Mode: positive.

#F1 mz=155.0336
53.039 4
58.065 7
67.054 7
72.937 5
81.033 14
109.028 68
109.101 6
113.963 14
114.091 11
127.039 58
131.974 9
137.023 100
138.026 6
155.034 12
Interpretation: Ion C7H7O4+, likely [M+H]+ of C7H6O4; structure open. Retention time: 4.7 min.
Fragment ions: 67.054 C5H7+ (loss of C2O4); 81.033 C5H5O+ (loss of C2H2O3); 109.028 C6H5O2+ (loss of CH2O2); 127.039 C6H7O3+ (loss of CO); 137.023 C7H5O3+ (loss of H2O); 155.034 C7H7O4+ precursor

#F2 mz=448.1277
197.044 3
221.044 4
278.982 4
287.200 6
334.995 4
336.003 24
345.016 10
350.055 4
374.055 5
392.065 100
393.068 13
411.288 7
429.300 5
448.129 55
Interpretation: Likely metal adduct ion. Retention time: 4.7 min.

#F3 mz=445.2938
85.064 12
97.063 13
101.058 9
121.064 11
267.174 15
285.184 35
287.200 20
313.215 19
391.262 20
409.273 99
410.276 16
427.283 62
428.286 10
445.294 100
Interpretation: Ion C27H41O5+, likely [M+H]+ of C27H40O5; structure open. Retention time: 4.7 min.
Fragment ions: 121.064 C8H9O+; 267.174 C19H23O+; 285.184 C19H25O2+; 287.200 C19H27O2+; 313.215 C21H29O2+; 391.262 C27H35O2+ (loss of 3 H2O); 409.273 C27H37O3+ (loss of 2 H2O); 427.283 C27H39O4+ (loss of H2O); 445.294 C27H41O5+ precursor

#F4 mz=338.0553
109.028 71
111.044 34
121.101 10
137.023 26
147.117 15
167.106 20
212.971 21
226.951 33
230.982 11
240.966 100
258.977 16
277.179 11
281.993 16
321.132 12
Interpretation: Likely inorganic or metal-containing ion. A better scan would help confirm this. Retention time: 4.8 min.

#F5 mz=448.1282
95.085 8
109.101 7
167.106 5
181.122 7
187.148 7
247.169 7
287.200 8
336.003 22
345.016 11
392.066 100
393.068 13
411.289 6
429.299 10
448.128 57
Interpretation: Likely metal adduct ion. Retention time: 4.9 min.

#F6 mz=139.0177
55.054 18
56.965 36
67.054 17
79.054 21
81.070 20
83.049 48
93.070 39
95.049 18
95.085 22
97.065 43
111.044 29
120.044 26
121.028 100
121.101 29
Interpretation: Reads as calcium adduct ion (CaC4H7N2O+). A better scan would help confirm this. Retention time: 4.9 min.

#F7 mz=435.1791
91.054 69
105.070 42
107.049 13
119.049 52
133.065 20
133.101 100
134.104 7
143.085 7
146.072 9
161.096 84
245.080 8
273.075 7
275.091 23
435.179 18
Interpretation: Tentative composition C26H27O6+. Retention time: 4.9 min.
Fragment ions: 91.054 C7H7+; 105.070 C8H9+; 107.049 C7H7O+; 119.049 C8H7O+; 133.065 C9H9O+; 133.101 C10H13+; 143.085 C11H11+; 161.096 C11H13O+; 245.080 C14H13O4+; 273.075 C15H13O5+; 275.091 C15H15O5+; 435.179 C26H27O6+ precursor

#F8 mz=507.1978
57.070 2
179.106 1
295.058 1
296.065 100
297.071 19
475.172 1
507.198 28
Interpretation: Ion C27H32NaO8+, likely [M+Na]+ of C27H32O8; structure open. This ion alone may not settle the call. Retention time: 5.0 min.
Fragment ions: 296.065 C15H13NaO5+•; 507.198 C27H32NaO8+ precursor

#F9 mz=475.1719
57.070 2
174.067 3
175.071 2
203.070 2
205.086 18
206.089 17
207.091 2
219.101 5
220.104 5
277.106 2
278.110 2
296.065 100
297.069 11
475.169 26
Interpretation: Tentative composition C26H28NaO7+. Retention time: 5.0 min.
Fragment ions: 205.086 C12H13O3+; 219.101 C13H15O3+; 296.065 C15H13NaO5+•; 475.169 C26H28NaO7+ precursor

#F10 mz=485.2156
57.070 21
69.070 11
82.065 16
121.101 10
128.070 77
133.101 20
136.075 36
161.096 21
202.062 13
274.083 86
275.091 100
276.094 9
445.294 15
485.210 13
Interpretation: Ion C27H33O8+, likely [M+H]+ of C27H32O8; structure open. Retention time: 5.0 min.
Fragment ions: 57.070 C4H9+; 69.070 C5H9+; 121.101 C9H13+; 133.101 C10H13+; 161.096 C11H13O+; 202.062 C12H10O3+•; 274.083 C15H14O5+•; 275.091 C15H15O5+

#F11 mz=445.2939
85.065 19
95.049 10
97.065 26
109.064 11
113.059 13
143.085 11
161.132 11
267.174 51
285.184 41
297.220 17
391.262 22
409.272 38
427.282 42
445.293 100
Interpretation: Ion C27H41O5+, likely [M+H]+ of C27H40O5; structure open. Retention time: 5.0 min.
Fragment ions: 85.065 C5H9O+; 95.049 C6H7O+; 97.065 C6H9O+; 109.064 C7H9O+; 113.059 C6H9O2+; 143.085 C11H11+; 161.132 C12H17+; 267.174 C19H23O+; 285.184 C19H25O2+; 297.220 C21H29O+; 391.262 C27H35O2+ (loss of 3 H2O); 409.272 C27H37O3+ (loss of 2 H2O); 445.293 C27H41O5+ precursor

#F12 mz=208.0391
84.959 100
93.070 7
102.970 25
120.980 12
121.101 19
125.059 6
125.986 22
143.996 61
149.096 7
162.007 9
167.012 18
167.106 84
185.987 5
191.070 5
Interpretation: No annotation. Retention time: 5.0 min.

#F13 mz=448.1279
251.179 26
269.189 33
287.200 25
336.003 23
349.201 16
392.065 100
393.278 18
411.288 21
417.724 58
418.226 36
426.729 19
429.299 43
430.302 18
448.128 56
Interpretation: Neutral losses: C4H8 to 392.065. Retention time: 5.1 min.

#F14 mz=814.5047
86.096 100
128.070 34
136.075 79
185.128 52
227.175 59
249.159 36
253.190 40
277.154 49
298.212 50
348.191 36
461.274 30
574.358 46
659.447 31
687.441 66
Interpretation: Low-mass fragments fit 136.075 C8H10NO+, 128.070 C6H10NO2+, 86.096 C5H12N+. Retention time: 5.1 min.

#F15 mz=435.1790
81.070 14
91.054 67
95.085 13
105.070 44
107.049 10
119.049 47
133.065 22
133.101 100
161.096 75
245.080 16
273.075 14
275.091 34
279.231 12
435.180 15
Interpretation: Tentative composition C26H27O6+. Retention time: 5.1 min.
Fragment ions: 81.070 C6H9+; 91.054 C7H7+; 95.085 C7H11+; 105.070 C8H9+; 107.049 C7H7O+; 119.049 C8H7O+; 133.065 C9H9O+; 133.101 C10H13+; 161.096 C11H13O+; 245.080 C14H13O4+; 273.075 C15H13O5+; 275.091 C15H15O5+; 435.180 C26H27O6+ precursor

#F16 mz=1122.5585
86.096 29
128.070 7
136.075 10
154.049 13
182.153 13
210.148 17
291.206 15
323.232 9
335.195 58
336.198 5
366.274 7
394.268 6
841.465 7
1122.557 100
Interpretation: Low-mass fragments fit 154.049 C7H8NO3+, 136.075 C8H10NO+, 128.070 C6H10NO2+, 86.096 C5H12N+. Retention time: 5.1 min.

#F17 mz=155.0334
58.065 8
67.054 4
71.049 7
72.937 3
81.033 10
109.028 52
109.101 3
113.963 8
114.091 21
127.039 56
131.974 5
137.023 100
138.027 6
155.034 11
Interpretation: Ion C7H7O4+, likely [M+H]+ of C7H6O4; structure open. Retention time: 5.2 min.
Fragment ions: 67.054 C5H7+ (loss of C2O4); 71.049 C4H7O+ (loss of C3O3); 81.033 C5H5O+ (loss of C2H2O3); 109.028 C6H5O2+ (loss of CH2O2); 127.039 C6H7O3+ (loss of CO); 137.023 C7H5O3+ (loss of H2O); 155.034 C7H7O4+ precursor

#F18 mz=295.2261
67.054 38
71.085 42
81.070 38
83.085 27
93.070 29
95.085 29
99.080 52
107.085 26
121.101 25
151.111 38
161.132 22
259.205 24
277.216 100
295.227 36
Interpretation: A weak lead: FA 18:3;O, C18H30O3, [M+H]+. Retention time: 5.2 min.
Fragment ions: 67.054 C5H7+; 71.085 C5H11+; 81.070 C6H9+; 83.085 C6H11+; 93.070 C7H9+; 95.085 C7H11+; 99.080 C6H11O+; 107.085 C8H11+; 121.101 C9H13+; 151.111 C10H15O+; 161.132 C12H17+; 259.205 C18H27O+ (loss of 2 H2O); 277.216 C18H29O2+ (loss of H2O); 295.227 C18H31O3+ precursor

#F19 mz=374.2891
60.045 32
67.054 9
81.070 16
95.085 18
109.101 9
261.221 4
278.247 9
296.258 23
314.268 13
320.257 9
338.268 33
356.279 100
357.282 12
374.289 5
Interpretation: A weak lead: Cer 20:1;O4, C20H39NO5, [M+H]+. Retention time: 5.2 min.
Fragment ions: 60.045 C2H6NO+; 67.054 C5H7+; 81.070 C6H9+; 95.085 C7H11+; 109.101 C8H13+; 261.221 C18H29O+; 278.247 C18H32NO+ (loss of C2H8O4); 296.258 C18H34NO2+ (loss of C2H6O3); 314.268 C18H36NO3+ (loss of C2H4O2); 320.257 C20H34NO2+ (loss of 3 H2O); 338.268 C20H36NO3+ (loss of 2 H2O); 356.279 C20H38NO4+ (loss of H2O); 374.289 C20H40NO5+ precursor

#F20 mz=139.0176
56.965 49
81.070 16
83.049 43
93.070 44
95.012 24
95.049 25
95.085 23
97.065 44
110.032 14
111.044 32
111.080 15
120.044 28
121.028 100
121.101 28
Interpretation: Reads as calcium adduct ion (CaC4H7N2O+). A better scan would help confirm this. Retention time: 5.3 min.

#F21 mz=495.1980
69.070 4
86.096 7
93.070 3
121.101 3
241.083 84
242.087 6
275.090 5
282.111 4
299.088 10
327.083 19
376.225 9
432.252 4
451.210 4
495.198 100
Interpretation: Tentative composition C26H32NaO8+. Retention time: 5.3 min.
Fragment ions: 69.070 C5H9+; 93.070 C7H9+; 121.101 C9H13+; 241.083 C13H14NaO3+; 275.090 C15H15O5+; 299.088 C15H16NaO5+; 327.083 C16H16NaO6+; 451.210 C25H32NaO6+ (loss of CO2); 495.198 C26H32NaO8+ precursor

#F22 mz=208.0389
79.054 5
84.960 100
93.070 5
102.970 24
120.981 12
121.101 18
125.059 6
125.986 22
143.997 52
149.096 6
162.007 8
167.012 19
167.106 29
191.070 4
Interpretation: Reads as calcium adduct ion (CaC7H10N3O2+). Retention time: 5.4 min.

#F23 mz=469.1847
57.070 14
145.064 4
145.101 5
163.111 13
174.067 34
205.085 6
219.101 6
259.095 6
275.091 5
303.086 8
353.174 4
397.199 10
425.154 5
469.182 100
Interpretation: Tentative composition C26H29O8+. A better scan would help confirm this. Retention time: 5.4 min.
Fragment ions: 57.070 C4H9+; 145.064 C10H9O+; 145.101 C11H13+; 163.111 C11H15O+; 174.067 C11H10O2+•; 205.085 C12H13O3+; 219.101 C13H15O3+; 259.095 C15H15O4+; 275.091 C15H15O5+; 303.086 C16H15O6+; 353.174 C22H25O4+; 397.199 C24H29O5+ (loss of C2O3); 469.182 C26H29O8+ precursor

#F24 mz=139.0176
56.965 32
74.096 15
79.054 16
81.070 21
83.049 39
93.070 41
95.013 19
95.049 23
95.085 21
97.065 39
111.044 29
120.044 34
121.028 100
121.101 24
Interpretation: Reads as calcium adduct ion (CaC4H7N2O+). A better scan would help confirm this. Retention time: 5.5 min.

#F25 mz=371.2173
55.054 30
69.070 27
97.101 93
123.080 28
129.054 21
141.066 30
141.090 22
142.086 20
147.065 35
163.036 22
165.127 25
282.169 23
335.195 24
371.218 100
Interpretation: Ion C21H32NaO4+, likely [M+Na]+ of C21H32O4; structure open. A better scan would help confirm this. Retention time: 5.6 min.
Fragment ions: 55.054 C4H7+; 69.070 C5H9+; 97.101 C7H13+; 123.080 C8H11O+; 129.054 C6H9O3+; 141.090 C8H13O2+; 147.065 C6H11O4+; 163.036 C7H8NaO3+; 165.127 C11H17O+; 371.218 C21H32NaO4+ precursor

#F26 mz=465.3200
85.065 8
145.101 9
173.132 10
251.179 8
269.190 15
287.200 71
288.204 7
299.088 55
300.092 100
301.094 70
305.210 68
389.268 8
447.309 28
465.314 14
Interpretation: Tentative composition C27H45O6+. Retention time: 5.6 min.

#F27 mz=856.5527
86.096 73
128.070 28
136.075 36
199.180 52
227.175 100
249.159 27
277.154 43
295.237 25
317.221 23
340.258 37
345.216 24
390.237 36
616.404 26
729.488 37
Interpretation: Low-mass fragments fit 136.075 C8H10NO+, 128.070 C6H10NO2+, 86.096 C5H12N+. Retention time: 5.6 min.

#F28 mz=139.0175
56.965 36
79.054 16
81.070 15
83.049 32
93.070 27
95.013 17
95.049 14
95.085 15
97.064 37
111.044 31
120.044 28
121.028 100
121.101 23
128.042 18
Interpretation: Reads as calcium adduct ion (CaC4H7N2O+). A better scan would help confirm this. Retention time: 5.7 min.

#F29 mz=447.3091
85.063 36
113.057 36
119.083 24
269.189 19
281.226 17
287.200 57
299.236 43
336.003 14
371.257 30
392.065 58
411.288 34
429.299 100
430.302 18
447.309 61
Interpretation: Tentative composition C27H43O5+. A better scan would help confirm this. Retention time: 5.7 min.
Fragment ions: 269.189 C19H25O+; 281.226 C21H29+; 287.200 C19H27O2+; 299.236 C21H31O+; 371.257 C24H35O3+ (loss of C3H8O2); 411.288 C27H39O3+ (loss of 2 H2O); 429.299 C27H41O4+ (loss of H2O); 447.309 C27H43O5+ precursor

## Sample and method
Species named by the depositors: Alternaria
Mass spectrometer: Q Exactive
Extract: ethyl acetate
Method: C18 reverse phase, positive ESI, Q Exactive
Project: Chemical and Genetic Fungal Diversity
Keywords: LCMS, ALTERNARIA
